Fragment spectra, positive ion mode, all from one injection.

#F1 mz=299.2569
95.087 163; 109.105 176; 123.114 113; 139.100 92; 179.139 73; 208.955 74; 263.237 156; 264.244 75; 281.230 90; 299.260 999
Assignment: Tentative composition C18H35O3+. Observed at 6.5 min.

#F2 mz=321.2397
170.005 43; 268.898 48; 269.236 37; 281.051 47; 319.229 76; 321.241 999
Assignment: Tentative composition C18H34NaO3+. This ion alone may not settle the call. Observed at 6.5 min.

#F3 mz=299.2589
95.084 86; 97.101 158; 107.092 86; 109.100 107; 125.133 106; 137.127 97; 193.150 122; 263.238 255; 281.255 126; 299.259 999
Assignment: Tentative composition C18H35O3+. Observed at 6.5 min.

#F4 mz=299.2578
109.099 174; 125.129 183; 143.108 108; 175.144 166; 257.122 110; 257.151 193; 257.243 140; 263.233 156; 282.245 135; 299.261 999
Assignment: Tentative composition C18H35O3+. Observed at 6.5 min.

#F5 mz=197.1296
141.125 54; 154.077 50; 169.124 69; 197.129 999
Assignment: Tentative composition C10H17N2O2+. A better scan would help confirm this. Observed at 6.6 min.

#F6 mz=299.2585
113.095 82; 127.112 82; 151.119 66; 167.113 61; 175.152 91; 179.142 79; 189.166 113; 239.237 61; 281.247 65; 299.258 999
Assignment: Tentative composition C18H35O3+. A better scan would help confirm this. Observed at 6.6 min.

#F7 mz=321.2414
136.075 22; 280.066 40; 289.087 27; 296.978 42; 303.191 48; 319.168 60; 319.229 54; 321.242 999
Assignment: Tentative composition C18H34NaO3+. This ion alone may not settle the call. Observed at 6.6 min.

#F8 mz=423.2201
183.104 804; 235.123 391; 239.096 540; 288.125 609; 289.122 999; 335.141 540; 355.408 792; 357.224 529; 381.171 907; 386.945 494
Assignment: Losses from the precursor: C3H6 to 381.171. Observed at 6.6 min.

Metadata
Organism: Staphylococcus hominis
Mass spectrometer: maXis
Run details: material: bacterial culture supernatant extract; extract: methanol; medium: Tryptic Soy Broth; setting: healthy human skin isolate
Project: Staphylococcus healthy skin isolates
Accession: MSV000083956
